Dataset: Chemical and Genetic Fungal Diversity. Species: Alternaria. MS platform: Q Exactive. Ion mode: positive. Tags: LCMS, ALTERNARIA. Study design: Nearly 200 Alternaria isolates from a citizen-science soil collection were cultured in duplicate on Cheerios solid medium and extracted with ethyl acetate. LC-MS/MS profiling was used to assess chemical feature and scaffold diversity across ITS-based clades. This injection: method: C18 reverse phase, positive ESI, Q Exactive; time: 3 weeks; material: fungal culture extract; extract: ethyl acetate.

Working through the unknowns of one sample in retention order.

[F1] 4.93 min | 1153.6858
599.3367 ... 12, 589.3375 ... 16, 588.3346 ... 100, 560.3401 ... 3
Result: Tentative composition C56H94N10NaO14+. This ion alone may not settle the call. Some main peaks are unassigned, so the spectrum may be mixed.

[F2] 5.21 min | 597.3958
581.3722 ... 15, 580.3690 ... 73 <C29H50N5O7+ loss of NH3>, 552.3751 ... 2, 468.2873 ... 4, 467.2852 ... 37 <C23H39N4O6+>, 453.2700 ... 6 <C22H37N4O6+>, 440.2926 ... 4, 439.2904 ... 33 <C22H39N4O5+>, 425.2753 ... 6 <C21H37N4O5+>, 354.2009 ... 5 <C17H28N3O5+>, 326.2067 ... 16 <C16H28N3O4+>, 269.1494 ... 4, 257.1492 ... 16 <C12H21N2O4+>, 241.1541 ... 4, 212.1278 ... 7 <C11H18NO3+>, 210.1488 ... 3, 199.1437 ... 6 <C10H19N2O2+>, 195.1207 ... 7, 194.1173 ... 100 <C11H16NO2+>, 184.1328 ... 5 <C10H18NO2+>, 161.0918 ... 12 <C6H13N2O3+>, 143.0813 ... 18 <C6H11N2O2+>, 114.0548 ... 22 <C5H8NO2+>, 100.1120 ... 5 <C6H14N+>, 86.0963 ... 15 <C5H12N+>, 86.0599 ... 5 <C4H8NO+>, 70.0651 ... 5 <C4H8N+>, 58.0653 ... 18 <C3H8N+>
Result: [M+NH4]+ of C29H49N5O7; probably destruxin B2, CC(C)CC1OC(=O)CCNC(=O)C(C)N(C)C(=O)C(C(C)C)N(C)C(=O)C(C(C)C)NC(=O)C2CCCN2C1=O or a near isomer. Likely class: Peptidomimetics. (p = 0.83)

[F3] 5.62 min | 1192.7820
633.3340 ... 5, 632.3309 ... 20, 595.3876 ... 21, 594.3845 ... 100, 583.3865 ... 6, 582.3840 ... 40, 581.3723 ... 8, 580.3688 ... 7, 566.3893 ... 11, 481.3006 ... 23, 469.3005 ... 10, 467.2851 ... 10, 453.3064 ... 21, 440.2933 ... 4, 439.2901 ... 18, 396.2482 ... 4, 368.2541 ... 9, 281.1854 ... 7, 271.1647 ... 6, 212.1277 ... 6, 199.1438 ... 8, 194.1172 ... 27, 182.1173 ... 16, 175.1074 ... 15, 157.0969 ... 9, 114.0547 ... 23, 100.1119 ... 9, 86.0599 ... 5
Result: Low-mass fragments fit 157.0969 C7H13N2O2+, 114.0547 C5H8NO2+, 100.1119 C6H14N+.

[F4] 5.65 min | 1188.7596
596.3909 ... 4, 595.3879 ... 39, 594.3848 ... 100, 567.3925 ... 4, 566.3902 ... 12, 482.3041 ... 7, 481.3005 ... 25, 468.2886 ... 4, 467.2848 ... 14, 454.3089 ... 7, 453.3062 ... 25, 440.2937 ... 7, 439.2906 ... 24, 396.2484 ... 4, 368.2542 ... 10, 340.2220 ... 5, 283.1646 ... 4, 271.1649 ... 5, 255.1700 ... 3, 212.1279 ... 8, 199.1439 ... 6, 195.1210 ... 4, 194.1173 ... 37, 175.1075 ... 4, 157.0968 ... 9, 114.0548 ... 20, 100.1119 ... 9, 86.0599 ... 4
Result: Low-mass fragments fit 157.0968 C7H13N2O2+, 114.0548 C5H8NO2+, 100.1119 C6H14N+.

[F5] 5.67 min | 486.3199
486.3171 ... 5 <C29H44NO5+ (precursor)>, 450.0963 ... 4, 446.2972 ... 16, 445.2941 ... 100 <C27H41O5+ loss of C2H3N>, 427.2828 ... 12 <C27H39O4+ loss of C2H5NO>, 410.2766 ... 4, 409.2728 ... 28 <C27H37O3+ loss of C2H7NO2>, 391.2620 ... 12 <C27H35O2+ loss of C2H9NO3>, 369.2429 ... 3, 351.2312 ... 11 <C24H31O2+>, 316.6696 ... 4, 297.2207 ... 19 <C21H29O+>, 295.2048 ... 5 <C21H27O+>, 285.1834 ... 4, 268.1774 ... 4, 267.1740 ... 25 <C19H23O+>, 265.1582 ... 5 <C19H21O+>, 249.1631 ... 3, 229.1585 ... 2, 171.1165 ... 2, 123.0805 ... 3, 121.0649 ... 2, 113.0595 ... 14 <C6H9O2+>, 109.0648 ... 3, 97.0647 ... 7 <C6H9O+>, 95.0492 ... 5 <C6H7O+>, 85.0647 ... 14 <C5H9O+>, 67.0543 ... 3
Result: Tentative composition C29H44NO5+. This ion alone may not settle the call. (p = 0.62)

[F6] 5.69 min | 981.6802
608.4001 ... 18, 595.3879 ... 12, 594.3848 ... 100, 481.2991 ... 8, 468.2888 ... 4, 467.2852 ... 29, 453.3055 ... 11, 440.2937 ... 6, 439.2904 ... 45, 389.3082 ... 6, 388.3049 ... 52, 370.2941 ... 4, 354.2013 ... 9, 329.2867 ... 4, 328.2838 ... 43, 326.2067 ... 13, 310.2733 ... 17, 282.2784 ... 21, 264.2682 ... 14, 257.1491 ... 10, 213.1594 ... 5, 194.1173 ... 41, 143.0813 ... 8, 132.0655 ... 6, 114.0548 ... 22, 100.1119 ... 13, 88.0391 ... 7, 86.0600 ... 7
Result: Low-mass fragments fit 143.0813 C6H11N2O2+, 132.0655 C5H10NO3+, 114.0548 C5H8NO2+, 100.1119 C6H14N+, 88.0391 C3H6NO2+, 86.0600 C4H8NO+.

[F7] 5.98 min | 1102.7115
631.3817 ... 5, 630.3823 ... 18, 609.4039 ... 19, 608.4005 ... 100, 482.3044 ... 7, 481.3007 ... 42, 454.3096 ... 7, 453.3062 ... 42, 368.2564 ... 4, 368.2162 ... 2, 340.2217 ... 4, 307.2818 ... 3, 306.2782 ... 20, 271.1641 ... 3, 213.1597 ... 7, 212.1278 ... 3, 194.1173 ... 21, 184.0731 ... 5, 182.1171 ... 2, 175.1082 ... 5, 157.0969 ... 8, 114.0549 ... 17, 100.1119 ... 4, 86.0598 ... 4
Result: Low-mass fragments fit 157.0969 C7H13N2O2+, 114.0549 C5H8NO2+.

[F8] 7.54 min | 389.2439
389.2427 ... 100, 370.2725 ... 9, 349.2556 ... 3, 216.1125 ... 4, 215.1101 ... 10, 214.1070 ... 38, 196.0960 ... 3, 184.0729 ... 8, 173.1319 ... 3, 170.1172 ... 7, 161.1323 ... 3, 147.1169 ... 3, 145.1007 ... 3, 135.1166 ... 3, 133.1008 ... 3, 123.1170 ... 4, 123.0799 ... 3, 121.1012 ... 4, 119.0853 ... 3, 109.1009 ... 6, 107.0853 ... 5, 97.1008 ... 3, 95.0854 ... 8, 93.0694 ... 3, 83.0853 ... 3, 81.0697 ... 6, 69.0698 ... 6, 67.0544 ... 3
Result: The ion is C25H34NaO2+. This ion alone may not settle the call.

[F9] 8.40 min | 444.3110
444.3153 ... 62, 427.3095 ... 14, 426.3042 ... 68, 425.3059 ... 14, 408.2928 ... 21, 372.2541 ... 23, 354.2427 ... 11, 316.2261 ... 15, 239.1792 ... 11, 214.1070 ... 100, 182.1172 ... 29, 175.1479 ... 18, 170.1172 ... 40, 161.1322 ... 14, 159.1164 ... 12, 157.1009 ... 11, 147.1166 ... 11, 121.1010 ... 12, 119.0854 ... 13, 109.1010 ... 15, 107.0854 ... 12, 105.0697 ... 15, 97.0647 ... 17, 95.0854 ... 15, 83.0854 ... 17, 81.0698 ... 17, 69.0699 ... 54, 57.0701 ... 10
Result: Low-mass fragments fit 170.1172 C9H16NO2+, 161.1322 C12H17+, 159.1164 C12H15+, 157.1009 C12H13+, 147.1166 C11H15+, 121.1010 C9H13+, 119.0854 C9H11+, 109.1010 C8H13+, 107.0854 C8H11+, 105.0697 C8H9+, 97.0647 C6H9O+, 95.0854 C7H11+, 83.0854 C6H11+, 81.0698 C6H9+, 69.0699 C5H9+, 57.0701 C4H9+.

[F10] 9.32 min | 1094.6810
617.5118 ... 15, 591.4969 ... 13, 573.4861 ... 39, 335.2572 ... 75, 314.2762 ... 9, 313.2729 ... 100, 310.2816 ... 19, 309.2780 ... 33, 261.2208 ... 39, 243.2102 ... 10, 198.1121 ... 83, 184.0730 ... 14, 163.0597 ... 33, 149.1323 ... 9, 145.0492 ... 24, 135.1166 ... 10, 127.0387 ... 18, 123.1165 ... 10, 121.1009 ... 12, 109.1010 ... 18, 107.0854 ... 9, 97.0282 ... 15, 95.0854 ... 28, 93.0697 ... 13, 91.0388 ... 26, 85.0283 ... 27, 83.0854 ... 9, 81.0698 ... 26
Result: Low-mass fragments fit 163.0597 C6H11O5+, 149.1323 C11H17+, 145.0492 C6H9O4+, 135.1166 C10H15+, 127.0387 C6H7O3+, 123.1165 C9H15+, 121.1009 C9H13+, 109.1010 C8H13+, 107.0854 C8H11+, 97.0282 C5H5O2+, 95.0854 C7H11+, 93.0697 C7H9+, 91.0388 C3H7O3+, 85.0283 C4H5O2+, 83.0854 C6H11+, 81.0698 C6H9+. Possible markers: 163.0597 (hexose oxonium).

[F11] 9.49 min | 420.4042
403.3786 ... 16 <C24H51O4+ loss of NH3>, 380.1385 ... 100, 323.1169 ... 16, 287.1277 ... 4, 275.1276 ... 12, 269.1178 ... 4, 217.1220 ... 3, 205.1214 ... 4, 165.0906 ... 4, 163.0749 ... 5, 153.0544 ... 50, 151.0963 ... 71 <C6H15O4+>, 133.0857 ... 25, 132.0804 ... 9, 130.0858 ... 7, 121.0649 ... 3, 111.1164 ... 3, 107.0704 ... 7 <C4H11O3+>, 97.1013 ... 6 <C7H13+>, 95.0853 ... 3, 91.0540 ... 3, 89.0596 ... 96, 85.1010 ... 17 <C6H13+>, 83.0854 ... 6 <C6H11+>, 81.0697 ... 5 <C6H9+>, 71.0855 ... 25 <C5H11+>, 69.0698 ... 6 <C5H9+>, 57.0701 ... 23 <C4H9+>
Result: Ion C24H54NO4+, likely [M+NH4]+ of C24H50O4; structure open. Likely class: Organooxygen compounds. (p = 0.93).
Candidates for C24H50O4 [M+NH4]+, with the chance of each: 2-[2-(2-octadecoxyethoxy)ethoxy]ethanol, CCCCCCCCCCCCCCCCCCOCCOCCOCCO 0.46; CC(C)CCCCCCCCCCCCCCCOCCOCCOCCO (in silico) 0.06; other 0.48

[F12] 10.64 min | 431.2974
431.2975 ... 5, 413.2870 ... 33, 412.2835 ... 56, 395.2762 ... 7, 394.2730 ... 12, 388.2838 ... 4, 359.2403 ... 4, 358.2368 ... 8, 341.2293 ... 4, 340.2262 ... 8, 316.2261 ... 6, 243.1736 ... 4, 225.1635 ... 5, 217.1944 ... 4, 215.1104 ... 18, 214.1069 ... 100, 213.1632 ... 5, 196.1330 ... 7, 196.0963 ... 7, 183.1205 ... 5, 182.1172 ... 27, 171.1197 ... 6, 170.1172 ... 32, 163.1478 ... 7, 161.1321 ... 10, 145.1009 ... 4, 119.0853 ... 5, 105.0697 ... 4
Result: Tentative composition C26H40NO4+. What was isolated is the M+1 isotope of that ion. (p = 0.54)

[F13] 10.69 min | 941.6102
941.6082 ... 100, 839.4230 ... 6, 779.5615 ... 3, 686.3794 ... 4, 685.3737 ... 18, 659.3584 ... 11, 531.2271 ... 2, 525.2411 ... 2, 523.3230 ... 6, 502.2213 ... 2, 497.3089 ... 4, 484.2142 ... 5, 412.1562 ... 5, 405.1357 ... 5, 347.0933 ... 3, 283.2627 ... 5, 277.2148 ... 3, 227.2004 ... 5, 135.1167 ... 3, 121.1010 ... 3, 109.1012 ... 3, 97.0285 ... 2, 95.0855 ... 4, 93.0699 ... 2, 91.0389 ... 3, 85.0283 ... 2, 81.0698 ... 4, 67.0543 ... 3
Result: Low-mass fragments fit 135.1167 C10H15+, 121.1010 C9H13+, 109.1012 C8H13+, 97.0285 C5H5O2+, 95.0855 C7H11+, 93.0699 C7H9+, 91.0389 C3H7O3+, 85.0283 C4H5O2+, 81.0698 C6H9+, 67.0543 C5H7+.

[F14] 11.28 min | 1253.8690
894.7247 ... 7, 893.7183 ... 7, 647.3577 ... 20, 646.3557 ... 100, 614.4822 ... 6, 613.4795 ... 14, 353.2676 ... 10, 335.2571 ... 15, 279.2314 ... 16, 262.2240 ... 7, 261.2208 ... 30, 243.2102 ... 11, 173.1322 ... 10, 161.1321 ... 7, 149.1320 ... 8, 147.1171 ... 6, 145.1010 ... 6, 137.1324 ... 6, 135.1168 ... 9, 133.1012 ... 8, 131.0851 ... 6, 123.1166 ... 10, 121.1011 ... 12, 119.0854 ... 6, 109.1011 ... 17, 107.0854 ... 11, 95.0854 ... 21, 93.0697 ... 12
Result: Low-mass fragments fit 173.1322 C13H17+, 161.1321 C12H17+, 149.1320 C11H17+, 147.1171 C11H15+, 145.1010 C11H13+, 137.1324 C10H17+, 135.1168 C10H15+, 133.1012 C10H13+, 131.0851 C10H11+, 123.1166 C9H15+, 121.1011 C9H13+, 119.0854 C9H11+, 109.1011 C8H13+, 107.0854 C8H11+, 95.0854 C7H11+, 93.0697 C7H9+.

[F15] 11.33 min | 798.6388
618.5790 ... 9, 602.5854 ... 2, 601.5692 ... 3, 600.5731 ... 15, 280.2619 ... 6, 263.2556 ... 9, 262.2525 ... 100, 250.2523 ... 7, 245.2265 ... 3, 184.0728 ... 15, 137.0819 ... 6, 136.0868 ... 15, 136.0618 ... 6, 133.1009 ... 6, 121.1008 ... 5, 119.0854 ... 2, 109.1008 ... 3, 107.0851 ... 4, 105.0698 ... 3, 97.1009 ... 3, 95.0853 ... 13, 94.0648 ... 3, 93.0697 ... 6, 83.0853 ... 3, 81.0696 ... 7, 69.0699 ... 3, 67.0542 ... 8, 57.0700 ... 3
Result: Low-mass fragments fit 137.0819 C6H9N4+, 136.0868 C7H10N3+, 136.0618 C5H6N5+, 133.1009 C10H13+, 121.1008 C9H13+, 95.0853 C7H11+, 93.0697 C7H9+, 81.0696 C6H9+, 67.0542 C5H7+.
